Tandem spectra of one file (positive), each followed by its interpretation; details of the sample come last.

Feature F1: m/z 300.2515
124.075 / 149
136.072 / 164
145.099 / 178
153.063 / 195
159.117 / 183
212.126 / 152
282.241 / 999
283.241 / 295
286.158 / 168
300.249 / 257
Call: Ion formula probably C17H34NO3+. Much of the strong signal is not assigned to this ion. tR 5.3 min.

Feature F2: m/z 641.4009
199.145 / 199
227.142 / 282 <C16H19O+>
239.178 / 272 <C18H23+>
245.151 / 193 <C16H21O2+>
257.188 / 999 <C18H25O+>
258.192 / 245
285.182 / 500 <C19H25O2+>
286.187 / 155
303.195 / 521 <C19H27O3+>
304.194 / 137
Call: Ion formula probably C38H57O8+. tR 5.5 min.

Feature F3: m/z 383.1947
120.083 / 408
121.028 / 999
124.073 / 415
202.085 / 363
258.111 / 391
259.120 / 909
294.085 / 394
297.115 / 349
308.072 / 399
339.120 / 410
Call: Ion formula probably C22H27N2O4+. Much of the strong signal is not assigned to this ion. tR 5.7 min.

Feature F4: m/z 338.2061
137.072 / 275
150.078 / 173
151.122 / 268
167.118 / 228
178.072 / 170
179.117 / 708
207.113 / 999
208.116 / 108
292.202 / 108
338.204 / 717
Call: Candidate ion formulas, none certain: C17H28N3O4+ (74% of fragment height). The first would be C17H27N3O4 as [M+H]+. Assuming C17H28N3O4+: peaks explained: 292.202 C16H26N3O2+, 207.113 C11H15N2O2+, 179.117 C10H15N2O+, 167.118 C9H15N2O+, 151.122 C9H15N2+. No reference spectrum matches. tR 5.7 min.

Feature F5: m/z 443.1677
313.032 / 177 <C16H9O7+>
315.049 / 999 <C16H11O7+>
316.052 / 246
327.085 / 156 <C18H15O6+>
329.063 / 141 <C17H13O7+>
341.099 / 340 <C19H17O6+>
353.097 / 168
369.096 / 247 <C20H17O7+ (loss of C4H10O)>
371.110 / 128 <C20H19O7+ (loss of C4H8O)>
443.170 / 241 <precursor>
Call: C24H27O8+; most likely C24H26O8 as [M+H]+. No structure assigned. tR 5.8 min.

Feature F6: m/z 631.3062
161.057 / 145 <C8H10NaO2+>
180.100 / 237 <C10H14NO2+>
202.081 / 390 <C7H12N3O4+>
204.061 / 216
205.067 / 163
303.166 / 151
325.152 / 363
329.145 / 999
330.147 / 370
631.312 / 193 <precursor>
Call: C33H44N4NaO7+; most likely C33H44N4O7 as [M+Na]+. No structure assigned. Likely class: Tetrapyrroles and derivatives. Another ion of the same compound would help confirm this. tR 5.9 min.

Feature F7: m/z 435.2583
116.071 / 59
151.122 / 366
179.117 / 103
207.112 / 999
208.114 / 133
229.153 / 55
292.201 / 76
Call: By mass alone: 151.122 C9H15N2+, 116.071 C5H10NO2+. No formula scored well. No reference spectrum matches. tR 5.9 min.

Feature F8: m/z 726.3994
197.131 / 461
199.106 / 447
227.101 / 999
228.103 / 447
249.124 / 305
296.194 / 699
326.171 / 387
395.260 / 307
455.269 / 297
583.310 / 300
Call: No formula scored well. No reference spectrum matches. tR 5.9 min.

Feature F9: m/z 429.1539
301.033 / 999 <C15H9O7+>
302.036 / 157
327.084 / 96 <C18H15O6+>
353.100 / 163 <C20H17O6+ (loss of C3H8O2)>
354.104 / 71
357.094 / 695 <C19H17O7+ (loss of C4H8O)>
358.099 / 97
371.110 / 192 <C20H19O7+ (loss of C3H6O)>
372.112 / 70
427.174 / 196
Call: C23H25O8+; most likely C23H24O8 as [M+H]+. No structure assigned. tR 5.9 min.

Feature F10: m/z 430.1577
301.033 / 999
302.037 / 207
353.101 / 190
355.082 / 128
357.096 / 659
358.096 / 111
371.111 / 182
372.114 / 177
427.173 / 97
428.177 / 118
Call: Ion formula probably C23H25O8+. What was isolated is the M+1 isotope of that ion. tR 6.0 min.

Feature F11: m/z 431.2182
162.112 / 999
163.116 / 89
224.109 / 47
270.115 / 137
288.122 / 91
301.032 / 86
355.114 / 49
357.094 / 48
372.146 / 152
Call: No formula scored well. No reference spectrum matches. tR 6.1 min.

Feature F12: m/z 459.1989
285.042 / 116
299.053 / 140 <C16H11O6+>
337.113 / 84
341.102 / 147 <C19H17O6+>
353.102 / 110
355.116 / 999 <C20H19O6+>
356.120 / 159
371.109 / 149 <C20H19O7+ (loss of C5H12O)>
409.154 / 95
427.172 / 167 <C24H27O7+ (loss of CH4O)>
Call: C25H31O8+; most likely C25H30O8 as [M+H]+. No structure assigned. A better scan would help confirm this. tR 6.3 min.

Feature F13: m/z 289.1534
106.065 / 179 <C7H8N+>
134.059 / 230 <C8H8NO+>
158.096 / 140 <C11H12N+>
166.084 / 597 <C9H12NO2+>
174.089 / 195
201.101 / 225 <C12H13N2O+ (loss of C4H8O2)>
201.135 / 211
214.108 / 303 <C13H14N2O+•>
229.131 / 999 <C14H17N2O+ (loss of C2H4O2)>
230.139 / 271 <C14H18N2O+•>
Call: Ion formula probably C16H21N2O3+. tR 6.3 min.

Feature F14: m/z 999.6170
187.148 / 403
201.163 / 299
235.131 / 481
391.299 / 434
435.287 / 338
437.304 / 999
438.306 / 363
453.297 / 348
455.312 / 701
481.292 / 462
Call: No formula scored well. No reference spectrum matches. tR 6.4 min.

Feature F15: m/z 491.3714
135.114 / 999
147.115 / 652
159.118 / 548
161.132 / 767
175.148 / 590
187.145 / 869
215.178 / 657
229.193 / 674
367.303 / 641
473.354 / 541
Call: Ion formula C30H51O5+; adduct and structure open. tR 6.5 min.

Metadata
Organisms in the study include: Homo sapiens, Rattus norvegicus
Instrument: maXis
Preparation in this study: Stool extracts, C18 reversed-phase UHPLC, Bruker maXis Impact QTOF, positive polarity LC-MS/MS.
Method: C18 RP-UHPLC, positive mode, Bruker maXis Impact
Material: stool
Title: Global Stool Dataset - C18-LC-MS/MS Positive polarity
